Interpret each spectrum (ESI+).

{"Title": "S1", "ParentMz": 830.5977, "msms": [[124.0843, 237], [129.0575, 207], [148.0874, 210, "C10H12O+•"], [165.1139, 999, "C10H15NO+•"], [166.0970, 311], [167.0834, 299], [168.1136, 146], [170.1340, 202], [171.1159, 190, "C13H15+"], [183.1028, 177], [255.1973, 314, "C18H25N+•"], [341.2672, 170, "C20H37O4+"], [415.2307, 135, "C21H35O8+"], [495.2917, 207], [541.3737, 422, "C30H53O8+"], [669.4193, 136], [709.4090, 146], [830.5985, 486, "C45H84NO12+ (precursor)"]]}
-> Tentative composition C45H84NO12+. A better scan would help confirm this. Retention time: 11.3 min.

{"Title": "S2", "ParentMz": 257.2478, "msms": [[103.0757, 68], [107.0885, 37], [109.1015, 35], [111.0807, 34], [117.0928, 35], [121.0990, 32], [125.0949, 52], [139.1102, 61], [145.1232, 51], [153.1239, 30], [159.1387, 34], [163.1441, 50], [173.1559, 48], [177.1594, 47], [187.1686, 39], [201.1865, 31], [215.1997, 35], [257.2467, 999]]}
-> Ion C16H33O2+, likely [M+H]+ of C16H32O2; structure open. Retention time: 8.7 min.

{"Title": "S3", "ParentMz": 477.3103, "msms": [[196.9971, 61, "C6H7NaO4P+"], [337.1537, 173, "C16H27NaO4P+"], [338.1577, 85], [477.3118, 999, "C26H47NaO4P+ (precursor)"]]}
-> [M+Na]+ of C26H47O4P; a weak lead is bis(8-methylnonyl) phenyl phosphate, CC(C)CCCCCCCOP(=O)(OCCCCCCCC(C)C)Oc1ccccc1 or something close to it. Retention time: 10.5 min.
Chance of each structure for C26H47O4P [M+Na]+: bis(8-methylnonyl) phenyl phosphate, CC(C)CCCCCCCOP(=O)(OCCCCCCCC(C)C)Oc1ccccc1 0.41; didecyl phenyl phosphate, CCCCCCCCCCOP(=O)(OCCCCCCCCCC)Oc1ccccc1 0.22; (4-hydroxyphenyl) bis(8-methylnonyl) phosphite, CC(C)CCCCCCCOP(OCCCCCCCC(C)C)Oc1ccc(O)cc1 0.05; other 0.32

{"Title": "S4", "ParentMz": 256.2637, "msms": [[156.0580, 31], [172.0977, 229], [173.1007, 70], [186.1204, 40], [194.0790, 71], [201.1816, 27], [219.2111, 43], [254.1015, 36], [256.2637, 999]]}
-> Tentative composition C16H34NO+. Retention time: 9.2 min.

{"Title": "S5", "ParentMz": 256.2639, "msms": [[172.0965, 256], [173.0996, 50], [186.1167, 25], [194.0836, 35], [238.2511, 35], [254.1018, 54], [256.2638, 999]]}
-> Tentative composition C16H34NO+. Retention time: 9.2 min.

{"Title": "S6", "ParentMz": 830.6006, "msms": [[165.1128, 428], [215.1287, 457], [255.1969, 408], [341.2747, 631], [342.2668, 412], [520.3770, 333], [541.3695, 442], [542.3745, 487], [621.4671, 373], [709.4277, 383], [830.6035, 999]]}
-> Tentative composition C45H84NO12+. A better scan would help confirm this. Retention time: 11.2 min.

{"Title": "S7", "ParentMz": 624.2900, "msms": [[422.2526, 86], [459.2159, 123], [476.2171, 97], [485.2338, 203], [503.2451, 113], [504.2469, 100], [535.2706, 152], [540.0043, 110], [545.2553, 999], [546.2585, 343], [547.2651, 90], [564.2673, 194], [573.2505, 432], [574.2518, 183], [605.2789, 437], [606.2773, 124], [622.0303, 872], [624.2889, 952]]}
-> Losses from the precursor: H2O to 606.2773, C2H4O2 to 564.2673. Retention time: 9.2 min.

{"Title": "S8", "ParentMz": 680.4812, "msms": [[383.1403, 94, "C22H24O4P+"], [384.1494, 28], [439.2031, 307, "C26H32O4P+"], [440.2093, 164, "C26H33O4P+•"], [441.2170, 42, "C26H34O4P+"], [495.2659, 568, "C30H40O4P+"], [496.2685, 403], [497.2707, 66], [551.3309, 282, "C34H48O4P+"], [552.3323, 64], [553.3236, 56], [607.3892, 182, "C38H56O4P+ (loss of C4H11N)"], [608.3948, 73], [621.4679, 43], [663.4529, 999, "C42H64O4P+ (loss of NH3)"], [664.4560, 450], [665.4558, 134]]}
-> Likely Tris(2,4-di-tert-butylphenyl)phosphate, CC(C)(C)c1ccc(OP(=O)(Oc2ccc(C(C)(C)C)cc2C(C)(C)C)Oc2ccc(C(C)(C)C)cc2C(C)(C)C)c(C(C)(C)C)c1 (C42H63O4P, [M+NH4]+). Retention time: 11.3 min.
Chance of each structure for C42H63O4P [M+NH4]+: Tris(2,4-di-tert-butylphenyl)phosphate, CC(C)(C)c1ccc(OP(=O)(Oc2ccc(C(C)(C)C)cc2C(C)(C)C)Oc2ccc(C(C)(C)C)cc2C(C)(C)C)c(C(C)(C)C)c1 0.78; other 0.22

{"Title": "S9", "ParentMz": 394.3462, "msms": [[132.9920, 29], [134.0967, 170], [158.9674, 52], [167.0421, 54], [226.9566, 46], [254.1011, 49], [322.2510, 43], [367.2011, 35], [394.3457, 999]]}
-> Likely DODPA, CC(C)(C)CC(C)(C)c1ccc(Nc2ccc(C(C)(C)CC(C)(C)C)cc2)cc1 (C28H43N, [M+H]+). Retention time: 11.0 min.

{"Title": "S10", "ParentMz": 637.3018, "msms": [[421.2372, 69], [473.2328, 61], [502.2381, 56, "C34H32NO3+"], [503.2440, 85], [549.2811, 108], [550.2878, 68], [551.2524, 63, "C34H35N2O5+ (loss of C3H6N2O)"], [553.2702, 58, "C34H37N2O5+ (loss of C3H4N2O)"], [559.2713, 285, "C35H35N4O3+ (loss of C2H6O3)"], [560.2720, 119], [561.2842, 63, "C35H37N4O3+ (loss of C2H4O3)"], [579.2878, 53, "C36H39N2O5+ (loss of CH2N2O)"], [587.2667, 126, "C36H35N4O4+ (loss of CH6O2)"], [588.2692, 55], [591.2987, 75, "C36H39N4O4+ (loss of CH2O2)"], [619.2897, 216, "C37H39N4O5+ (loss of H2O)"], [620.2828, 56], [637.3019, 999, "C37H41N4O6+ (precursor)"]]}
-> Tentative composition C37H41N4O6+. Retention time: 9.5 min.
Chance of each structure for C37H40N4O6 [M+H]+: C=CC12C=C(C)C(O)(C=C3N=C(C=C4N=C(C=c5cc(C)c([nH]5)=C1)C(C)=C4C(=CCC=O)CC(=O)OC)C(CCC(=O)OC)=C3C)N2 0.22; C=CC12C=C(C=CCC=O)C(O)(C=C3N=C(C=C4N=C(C=c5cc(C)c([nH]5)=C1)C(C)=C4CCC(=O)OC)C(CCC(=O)OC)=C3C)N2 0.03; CC(=O)C(C(C)=O)C(C)c1c(C)c2cc3cc(C)c(cc4nc(cc5nc(cc1[nH]2)C(C)=C5CCC(=O)O)C(CCC(=O)O)=C4C)[nH]3 0.03; other 0.72

{"Title": "S11", "ParentMz": 338.3419, "msms": [[100.0808, 29], [114.0923, 33, "C6H12NO+"], [121.1007, 38, "C9H13+"], [139.1128, 49], [149.1323, 67, "C11H17+"], [156.1377, 37, "C9H18NO+"], [163.1474, 32, "C12H19+"], [167.1439, 32, "C11H19O+"], [205.1940, 26], [212.2030, 32], [226.2154, 59, "C14H28NO+"], [240.2362, 49], [254.2450, 33], [282.2787, 40, "C18H36NO+ (loss of C4H8)"], [303.3039, 115, "C22H39+ (loss of H2O + NH3)"], [321.3143, 221, "C22H41O+ (loss of NH3)"], [322.3128, 52], [338.3421, 999, "C22H44NO+ (precursor)"]]}
-> Tentatively the lipid FA 22:1 amide (C22H43NO, [M+H]+). Retention time: 10.0 min.

{"Title": "S12", "ParentMz": 254.1008, "msms": [[101.0618, 22], [112.0744, 37], [171.9025, 21], [172.0971, 999, "C8H14NO3+ (loss of C2H3NaO2)"], [173.1000, 115], [194.0771, 60], [254.1007, 220, "C10H17NNaO5+ (precursor)"]]}
-> Tentative composition C10H17NNaO5+. A better scan would help confirm this. Retention time: 11.3 min.
Chance of each structure for C10H17NO5 [M+Na]+: 2-[acetyl(2-acetyloxyethyl)amino]ethyl acetate, CC(=O)OCCN(CCOC(C)=O)C(C)=O 0.25; CC(=O)OC1CN2CCC(O)C2C(O)C1O 0.05; (2-acetamido-3-acetyloxy-2-methylpropyl) acetate, CC(=O)NC(C)(COC(C)=O)COC(C)=O 0.03; other 0.67

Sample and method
Organism or sample type: Cyanobacteria
Instrument: maXis
Study design: A library of fractions from cyanobacterial collections was profiled by LC-MS/MS for natural product discovery on plates 32, 33 and 34. Runs are fractions of different collections plus solvent blanks; no experimental groups are compared.
Project: Cyanobacteria Plate 32 33 34
Keywords: cyanobacterial extracts
